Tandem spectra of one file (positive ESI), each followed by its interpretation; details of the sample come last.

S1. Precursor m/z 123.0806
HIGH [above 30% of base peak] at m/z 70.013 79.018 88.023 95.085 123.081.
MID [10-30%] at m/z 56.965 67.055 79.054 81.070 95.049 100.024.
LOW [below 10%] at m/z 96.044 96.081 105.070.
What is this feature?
Likely formula C8H10O ([M+H]+, ion C8H11O+). RT 2.2 min.
Fragment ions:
67.055 C5H7+ (C3H4O lost)
79.018 C5H3O+ (C3H8 lost)
79.054 C6H7+ (C2H4O lost)
81.070 C6H9+ (C2H2O lost)
95.049 C6H7O+ (C2H4 lost)
95.085 C7H11+ (CO lost)
105.070 C8H9+ (H2O lost)
123.081 C8H11O+ precursor

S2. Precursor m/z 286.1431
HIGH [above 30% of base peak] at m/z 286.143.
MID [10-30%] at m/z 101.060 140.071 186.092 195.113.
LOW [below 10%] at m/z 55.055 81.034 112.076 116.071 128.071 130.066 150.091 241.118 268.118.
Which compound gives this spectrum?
Ion formula probably C17H20NO3+. A better scan would help confirm this. RT 2.2 min.
Fragment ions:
55.055 C4H7+
81.034 C5H5O+
101.060 C5H9O2+ (C12H11NO lost)
112.076 C6H10NO+ (C11H10O2 lost)
116.071 C5H10NO2+ (C12H10O lost)
128.071 C6H10NO2+ (C11H10O lost)
130.066 C9H8N+ (C8H12O3 lost)
140.071 C7H10NO2+ (C10H10O lost)
150.091 C9H12NO+ (C8H8O2 lost)
186.092 C12H12NO+ (C5H8O2 lost)
286.143 C17H20NO3+ precursor

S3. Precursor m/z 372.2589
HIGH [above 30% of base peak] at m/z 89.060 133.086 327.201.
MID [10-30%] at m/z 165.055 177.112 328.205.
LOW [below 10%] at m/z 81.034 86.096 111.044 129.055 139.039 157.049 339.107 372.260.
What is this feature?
Likely formula C16H34O8 ([M+NH4]+, ion C16H38NO8+). Likely class: Organooxygen compounds. RT 2.2 min.
Chance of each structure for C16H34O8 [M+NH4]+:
CCOCCOCCOCCOCCOCCOCCOCCO (0.30)
CCC(O)COCCOCCOCCOCCOCCOCCO (0.05)
not listed (0.65)
Fragment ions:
81.034 C5H5O+
89.060 C4H9O2+
111.044 C6H7O2+
129.055 C6H9O3+
133.086 C6H13O3+
139.039 C7H7O3+
157.049 C7H9O4+
165.055 C9H9O3+
177.112 C8H17O4+ (C8H21NO4 lost)
327.201 C14H31O8+ (C2H7N lost)
372.260 C16H38NO8+ precursor

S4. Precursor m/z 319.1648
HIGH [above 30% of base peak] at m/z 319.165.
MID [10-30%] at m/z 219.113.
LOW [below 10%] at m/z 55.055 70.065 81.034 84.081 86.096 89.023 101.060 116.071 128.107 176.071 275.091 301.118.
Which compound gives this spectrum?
Ion formula probably C17H23N2O4+. RT 2.2 min.
Fragment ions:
55.055 C4H7+
70.065 C4H8N+
81.034 C5H5O+
84.081 C5H10N+
86.096 C5H12N+
89.023 C3H5O3+
101.060 C5H9O2+
116.071 C5H10NO2+
128.107 C7H14NO+ (C10H9NO3 lost)
176.071 C10H10NO2+ (C7H13NO2 lost)
219.113 C12H15N2O2+ (C5H8O2 lost)
319.165 C17H23N2O4+ precursor

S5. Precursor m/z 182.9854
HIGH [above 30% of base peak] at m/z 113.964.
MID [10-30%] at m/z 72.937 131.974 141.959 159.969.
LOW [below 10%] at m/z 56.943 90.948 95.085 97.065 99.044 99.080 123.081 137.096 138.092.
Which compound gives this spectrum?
Likely inorganic or metal-containing ion. RT 2.3 min.

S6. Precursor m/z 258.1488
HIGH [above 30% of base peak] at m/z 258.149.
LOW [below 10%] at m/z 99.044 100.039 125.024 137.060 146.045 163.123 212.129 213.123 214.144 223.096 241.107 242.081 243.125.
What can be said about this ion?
Ion formula probably C16H20NO2+. RT 2.3 min.
Fragment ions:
99.044 C5H7O2+ (C11H13N lost)
100.039 C4H6NO2+ (C12H14 lost)
137.060 C8H9O2+ (C8H11N lost)
243.125 C15H17NO2+•
258.149 C16H20NO2+ precursor

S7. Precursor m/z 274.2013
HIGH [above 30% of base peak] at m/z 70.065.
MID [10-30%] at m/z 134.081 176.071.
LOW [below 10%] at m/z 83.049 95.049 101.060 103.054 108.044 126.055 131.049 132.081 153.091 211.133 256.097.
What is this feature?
Likely formula C14H27NO4 ([M+H]+, ion C14H28NO4+). RT 2.3 min.
Fragment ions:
70.065 C4H8N+
83.049 C5H7O+ (C9H21NO3 lost)
95.049 C6H7O+ (C8H21NO3 lost)
101.060 C5H9O2+ (C9H19NO2 lost)
103.054 C8H7+ (C6H21NO4 lost)
108.044 C6H6NO+ (C8H22O3 lost)
126.055 C6H8NO2+ (C8H20O2 lost)
131.049 C9H7O+ (C5H21NO3 lost)
132.081 C9H10N+ (C5H18O4 lost)
134.081 C5H12NO3+ (C9H16O lost)
211.133 C12H19O3+ (C2H9NO lost)

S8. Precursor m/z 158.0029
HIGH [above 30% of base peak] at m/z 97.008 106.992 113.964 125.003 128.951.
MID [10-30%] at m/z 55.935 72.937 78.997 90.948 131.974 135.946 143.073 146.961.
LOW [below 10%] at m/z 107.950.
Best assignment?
Probably not a sample metabolite as such: iron adduct ion, FeC5H10O2+. A better scan would help confirm this. RT 2.3 min.

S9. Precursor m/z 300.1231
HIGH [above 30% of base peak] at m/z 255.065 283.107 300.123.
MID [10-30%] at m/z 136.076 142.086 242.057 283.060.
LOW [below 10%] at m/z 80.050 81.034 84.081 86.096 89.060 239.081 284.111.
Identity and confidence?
Ion formula probably C17H18NO4+. RT 2.3 min.
Chance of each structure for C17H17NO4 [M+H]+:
Cc1ccc(C=C2Oc3c(ccc(O)c3CN(C)C)C2=O)o1 (0.21)
Cc1cc(O)c(CN(C)C)c2c1C(=O)C(=Cc1ccco1)O2 (0.11)
not listed (0.68)
Fragment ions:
80.050 C5H6N+
81.034 C5H5O+
84.081 C5H10N+
86.096 C5H12N+
136.076 C8H10NO+ (C9H8O3 lost)
142.086 C7H12NO2+ (C10H6O2 lost)
242.057 C14H10O4+•
255.065 C15H11O4+ (C2H7N lost)
300.123 C17H18NO4+ precursor

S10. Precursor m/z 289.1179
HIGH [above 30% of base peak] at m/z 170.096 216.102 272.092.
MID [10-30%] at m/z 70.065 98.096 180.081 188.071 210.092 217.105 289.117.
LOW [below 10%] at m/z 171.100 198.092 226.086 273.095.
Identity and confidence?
[M+H]+ of C15H16N2O4; best candidate, uncertain: O=C(O)CCC1NC(C(=O)O)Cc2c1[nH]c1ccccc21. Likely class: Harmala alkaloids. RT 2.3 min.
Chance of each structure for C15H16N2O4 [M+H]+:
O=C(O)CCC1NC(C(=O)O)Cc2c1[nH]c1ccccc21 (0.56)
O=C(O)CCC1(C(=O)O)NCCc2c1[nH]c1ccccc21 (0.04)
not listed (0.40)
Fragment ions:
70.065 C4H8N+
98.096 C6H12N+ (C9H5NO4 lost)
170.096 C12H12N+ (C3H5NO4 lost)
180.081 C13H10N+ (C2H7NO4 lost)
188.071 C11H10NO2+ (C4H7NO2 lost)
198.092 C13H12NO+ (C2H5NO3 lost)
210.092 C14H12NO+ (CH5NO3 lost)
216.102 C13H14NO2+ (C2H3NO2 lost)
226.086 C14H12NO2+ (CH5NO2 lost)
272.092 C15H14NO4+ (NH3 lost)
289.117 C15H17N2O4+ precursor

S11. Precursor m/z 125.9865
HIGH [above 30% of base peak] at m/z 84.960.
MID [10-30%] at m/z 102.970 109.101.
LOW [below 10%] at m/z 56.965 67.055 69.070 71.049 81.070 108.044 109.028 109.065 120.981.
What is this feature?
Probably not a sample metabolite as such: calcium adduct ion, CaC3H4NO2+. RT 2.3 min.

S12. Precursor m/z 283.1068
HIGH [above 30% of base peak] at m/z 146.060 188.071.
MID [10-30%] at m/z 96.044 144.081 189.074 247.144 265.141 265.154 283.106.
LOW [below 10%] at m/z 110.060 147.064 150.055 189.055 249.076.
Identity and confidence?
Low-mass fragments fit 144.081 C10H10N+, 110.060 C6H8NO+, 96.044 C5H6NO+. RT 2.4 min.

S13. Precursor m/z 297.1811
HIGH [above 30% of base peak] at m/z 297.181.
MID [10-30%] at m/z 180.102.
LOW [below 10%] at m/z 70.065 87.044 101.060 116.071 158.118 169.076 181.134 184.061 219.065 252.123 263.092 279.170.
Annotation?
Ion formula probably C15H25N2O4+. RT 2.4 min.
Fragment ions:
70.065 C4H8N+
87.044 C4H7O2+
101.060 C5H9O2+ (C10H16N2O2 lost)
116.071 C5H10NO2+ (C10H15NO2 lost)
158.118 C8H16NO2+ (C7H9NO2 lost)
180.102 C10H14NO2+ (C5H11NO2 lost)
181.134 C10H17N2O+ (C5H8O3 lost)
184.061 C8H10NO4+ (C7H15N lost)
252.123 C13H18NO4+ (C2H7N lost)
279.170 C15H23N2O3+ (H2O lost)
297.181 C15H25N2O4+ precursor

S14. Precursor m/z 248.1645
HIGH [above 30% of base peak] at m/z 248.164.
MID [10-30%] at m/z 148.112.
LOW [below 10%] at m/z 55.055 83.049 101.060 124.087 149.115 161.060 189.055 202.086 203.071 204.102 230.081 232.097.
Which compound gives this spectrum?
Ion formula probably C15H22NO2+. RT 2.4 min.

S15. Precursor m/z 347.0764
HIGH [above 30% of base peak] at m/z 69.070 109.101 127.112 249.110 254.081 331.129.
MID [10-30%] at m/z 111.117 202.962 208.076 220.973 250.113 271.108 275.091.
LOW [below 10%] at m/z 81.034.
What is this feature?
Likely formula C12H20O8S ([M+Na]+, ion C12H20NaO8S+). RT 2.4 min.
Fragment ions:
69.070 C5H9+
81.034 C5H5O+
109.101 C8H13+
111.117 C8H15+
127.112 C8H15O+
202.962 C4H4NaO6S+ (C8H16O2 lost)
220.973 C4H6NaO7S+ (C8H14O lost)
249.110 C12H18NaO4+ (H2O4S lost)

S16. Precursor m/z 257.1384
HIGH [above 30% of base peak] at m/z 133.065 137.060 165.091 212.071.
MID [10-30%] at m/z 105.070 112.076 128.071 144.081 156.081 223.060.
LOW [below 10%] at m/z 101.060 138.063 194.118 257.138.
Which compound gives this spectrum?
Ion formula probably C13H21O5+. RT 2.4 min.
Fragment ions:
101.060 C5H9O2+ (C8H12O3 lost)
105.070 C8H9+ (C5H12O5 lost)
133.065 C9H9O+ (C4H12O4 lost)
137.060 C8H9O2+ (C5H12O3 lost)
165.091 C10H13O2+ (C3H8O3 lost)
257.138 C13H21O5+ precursor

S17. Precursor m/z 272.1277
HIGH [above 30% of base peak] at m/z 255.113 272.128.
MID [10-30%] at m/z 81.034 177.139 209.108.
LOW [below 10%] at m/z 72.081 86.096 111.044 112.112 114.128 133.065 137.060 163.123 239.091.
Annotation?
The ion is C16H18NO3+. A better scan would help confirm this. RT 2.4 min.

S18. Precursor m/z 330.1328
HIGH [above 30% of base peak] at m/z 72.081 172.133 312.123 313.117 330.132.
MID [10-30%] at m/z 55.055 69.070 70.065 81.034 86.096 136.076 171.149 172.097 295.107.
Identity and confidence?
Ion formula probably C18H20NO5+. A better scan would help confirm this. RT 2.4 min.
Fragment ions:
55.055 C4H7+
69.070 C5H9+
70.065 C4H8N+
72.081 C4H10N+
81.034 C5H5O+
86.096 C5H12N+
136.076 C8H10NO+ (C10H10O4 lost)
172.097 C8H14NO3+ (C10H6O2 lost)
312.123 C18H18NO4+ (H2O lost)
330.132 C18H20NO5+ precursor

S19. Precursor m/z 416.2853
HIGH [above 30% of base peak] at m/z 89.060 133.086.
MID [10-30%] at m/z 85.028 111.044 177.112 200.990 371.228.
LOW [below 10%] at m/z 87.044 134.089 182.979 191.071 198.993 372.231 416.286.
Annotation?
Likely formula C18H38O9 ([M+NH4]+, ion C18H42NO9+). Likely class: Organooxygen compounds. RT 2.4 min.
Chance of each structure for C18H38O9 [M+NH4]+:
3,6,9,12,15,18,21,24-octaoxahexacosan-1-ol, CCOCCOCCOCCOCCOCCOCCOCCOCCO (0.41)
not listed (0.59)
Fragment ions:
85.028 C4H5O2+
87.044 C4H7O2+
89.060 C4H9O2+
111.044 C6H7O2+
133.086 C6H13O3+
177.112 C8H17O4+
371.228 C16H35O9+ (C2H7N lost)
416.286 C18H42NO9+ precursor

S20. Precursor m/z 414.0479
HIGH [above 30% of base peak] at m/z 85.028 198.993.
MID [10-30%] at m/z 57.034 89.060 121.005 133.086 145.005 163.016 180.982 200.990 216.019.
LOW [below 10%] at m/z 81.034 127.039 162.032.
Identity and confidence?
Likely Sucralose, OCC1OC(OC2(CCl)OC(CCl)C(O)C2O)C(O)C(O)C1Cl or a close isomer (C12H19Cl3O8, [M+NH4]+). Likely class: Organooxygen compounds. RT 2.4 min.
Chance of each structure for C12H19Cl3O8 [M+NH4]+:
Sucralose, OCC1OC(OC2(CCl)OC(CCl)C(O)C2O)C(O)C(O)C1Cl (0.45)
OCC1OC(CCl)(OC2OC(CCl)C(Cl)C(O)C2O)C(O)C1O (0.08)
OC1C(CCl)OC(OC2(CCl)OC(CCl)C(O)C2O)C(O)C1O (0.06)
OCC1(OC2OC(CCl)C(Cl)C(O)C2O)OC(CCl)C(O)C1O (0.05)
not listed (0.36)
Fragment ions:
57.034 C3H5O+
81.034 C5H5O+
85.028 C4H5O2+
89.060 C4H9O2+
121.005 C4H6ClO2+
127.039 C6H7O3+
133.086 C6H13O3+
145.005 C6H6ClO2+
162.032 C6H9ClNO2+
163.016 C6H8ClO3+
180.982 C6H7Cl2O2+
198.993 C6H9Cl2O3+
216.019 C6H12Cl2NO3+ (C6H11ClO5 lost)

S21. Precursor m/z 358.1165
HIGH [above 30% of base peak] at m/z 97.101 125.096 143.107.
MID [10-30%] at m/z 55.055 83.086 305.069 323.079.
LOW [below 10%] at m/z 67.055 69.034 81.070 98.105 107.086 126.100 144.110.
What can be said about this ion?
Neutral losses: H2O + NH3 to 323.079. Tentative formulas, best first: C12H24NO9S+ (84% of fragment height). Under C12H24NO9S+: assigned ions: 323.079 C12H19O8S+, 305.069 C12H17O7S+, 143.107 C8H15O2+, 125.096 C8H13O+, 107.086 C8H11+, 97.101 C7H13+, 83.086 C6H11+, 81.070 C6H9+, 69.034 C4H5O+, 67.055 C5H7+, 55.055 C4H7+. RT 2.4 min.

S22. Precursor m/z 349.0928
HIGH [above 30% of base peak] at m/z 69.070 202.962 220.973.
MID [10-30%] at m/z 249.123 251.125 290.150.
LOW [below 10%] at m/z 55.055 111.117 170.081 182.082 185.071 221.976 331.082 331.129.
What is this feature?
Likely formula C12H22O8S ([M+Na]+, ion C12H22NaO8S+). RT 2.4 min.
Fragment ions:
55.055 C4H7+
69.070 C5H9+
111.117 C8H15+
202.962 C4H4NaO6S+ (C8H18O2 lost)
220.973 C4H6NaO7S+ (C8H16O lost)
251.125 C12H20NaO4+ (H2O4S lost)
331.082 C12H20NaO7S+ (H2O lost)

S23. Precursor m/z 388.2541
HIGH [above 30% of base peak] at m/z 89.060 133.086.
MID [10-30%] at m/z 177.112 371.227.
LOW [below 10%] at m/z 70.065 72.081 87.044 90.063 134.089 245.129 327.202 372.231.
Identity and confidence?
[M+NH4]+ of C16H34O9, probably Octaethylene glycol, OCCOCCOCCOCCOCCOCCOCCOCCO. Likely class: Organooxygen compounds. RT 2.5 min.
Chance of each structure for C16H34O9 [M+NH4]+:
Octaethylene glycol, OCCOCCOCCOCCOCCOCCOCCOCCO (0.89)
not listed (0.11)
Fragment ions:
87.044 C4H7O2+
89.060 C4H9O2+
133.086 C6H13O3+
177.112 C8H17O4+
371.227 C16H35O9+ (NH3 lost)

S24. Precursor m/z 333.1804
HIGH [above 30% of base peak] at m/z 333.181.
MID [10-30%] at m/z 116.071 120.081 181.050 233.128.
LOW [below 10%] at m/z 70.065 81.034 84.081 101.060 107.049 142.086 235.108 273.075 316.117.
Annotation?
Likely formula C18H24N2O4 ([M+H]+, ion C18H25N2O4+). RT 2.5 min.
Fragment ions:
70.065 C4H8N+
81.034 C5H5O+
84.081 C5H10N+
101.060 C5H9O2+
107.049 C7H7O+
116.071 C5H10NO2+
120.081 C8H10N+
142.086 C7H12NO2+ (C11H13NO2 lost)
181.050 C9H9O4+ (C9H16N2 lost)
233.128 C13H17N2O2+ (C5H8O2 lost)
235.108 C12H15N2O3+ (C6H10O lost)
333.181 C18H25N2O4+ precursor

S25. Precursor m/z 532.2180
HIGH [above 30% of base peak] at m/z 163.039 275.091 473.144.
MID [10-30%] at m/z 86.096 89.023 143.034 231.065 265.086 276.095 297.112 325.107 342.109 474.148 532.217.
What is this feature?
Ion formula probably C27H34NO10+. A better scan would help confirm this. RT 2.5 min.
Fragment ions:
86.096 C5H12N+
89.023 C3H5O3+
143.034 C6H7O4+
163.039 C9H7O3+
231.065 C13H11O4+
265.086 C17H13O3+
275.091 C15H15O5+
297.112 C18H17O4+
325.107 C19H17O5+
342.109 C19H18O6+•
473.144 C24H25O10+ (C3H9N lost)
532.217 C27H34NO10+ precursor

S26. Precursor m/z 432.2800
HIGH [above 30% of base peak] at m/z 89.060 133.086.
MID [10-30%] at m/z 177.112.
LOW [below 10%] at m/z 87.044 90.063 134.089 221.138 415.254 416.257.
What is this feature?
[M+NH4]+ of C18H38O10, probably Nonaethylene glycol, OCCOCCOCCOCCOCCOCCOCCOCCOCCO. Likely class: Organooxygen compounds. RT 2.5 min.
Chance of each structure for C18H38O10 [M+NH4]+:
Nonaethylene glycol, OCCOCCOCCOCCOCCOCCOCCOCCOCCO (0.88)
not listed (0.12)
Fragment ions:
87.044 C4H7O2+
89.060 C4H9O2+
133.086 C6H13O3+
177.112 C8H17O4+
415.254 C18H39O10+ (NH3 lost)

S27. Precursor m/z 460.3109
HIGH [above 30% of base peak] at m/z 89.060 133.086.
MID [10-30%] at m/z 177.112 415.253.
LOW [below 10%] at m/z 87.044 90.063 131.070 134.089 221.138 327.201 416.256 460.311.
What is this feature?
[M+NH4]+ of C20H42O10; best candidate, uncertain: PEG-10EO, CCOCCOCCOCCOCCOCCOCCOCCOCCOCCO. Likely class: Organooxygen compounds. RT 2.5 min.
Chance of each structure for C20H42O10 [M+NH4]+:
PEG-10EO, CCOCCOCCOCCOCCOCCOCCOCCOCCOCCO (0.55)
not listed (0.45)
Fragment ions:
87.044 C4H7O2+
89.060 C4H9O2+
133.086 C6H13O3+
177.112 C8H17O4+
415.253 C18H39O10+ (C2H7N lost)
460.311 C20H46NO10+ precursor

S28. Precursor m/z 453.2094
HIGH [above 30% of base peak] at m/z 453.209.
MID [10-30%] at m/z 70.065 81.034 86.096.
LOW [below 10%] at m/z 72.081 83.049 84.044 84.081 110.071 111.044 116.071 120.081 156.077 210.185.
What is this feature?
Low-mass fragments fit 156.077 C6H10N3O2+, 120.081 C8H10N+, 116.071 C5H10NO2+, 111.044 C6H7O2+, 110.071 C5H8N3+, 86.096 C5H12N+, 84.081 C5H10N+, 84.044 C4H6NO+, 83.049 C5H7O+, 81.034 C5H5O+, 72.081 C4H10N+, 70.065 C4H8N+. Tentative formulas, best first: C19H29N6O7+ (96% of fragment height). RT 2.5 min.

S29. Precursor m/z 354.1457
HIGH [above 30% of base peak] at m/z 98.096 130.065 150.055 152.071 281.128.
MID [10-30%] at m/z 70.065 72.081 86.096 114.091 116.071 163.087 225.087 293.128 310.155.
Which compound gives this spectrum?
Ion formula probably C19H20N3O4+. RT 2.5 min.
Chance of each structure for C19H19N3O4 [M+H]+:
Cc1ncc(CO)c(C2NC(C(=O)O)Cc3c2[nH]c2ccccc32)c1O (0.44)
not listed (0.56)
Fragment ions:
70.065 C4H8N+
72.081 C4H10N+
86.096 C5H12N+
98.096 C6H12N+
114.091 C6H12NO+
116.071 C5H10NO2+
130.065 C9H8N+
150.055 C8H8NO2+
152.071 C8H10NO2+
163.087 C9H11N2O+ (C10H9NO3 lost)
225.087 C10H13N2O4+ (C9H7N lost)
281.128 C17H17N2O2+ (C2H3NO2 lost)
293.128 C18H17N2O2+ (CH3NO2 lost)
310.155 C18H20N3O2+ (CO2 lost)

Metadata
Organism or sample type: Homo sapiens
Mass spectrometer: Q Exactive
Sample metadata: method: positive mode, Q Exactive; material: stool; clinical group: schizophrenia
Title: Schizophrenia and aging study
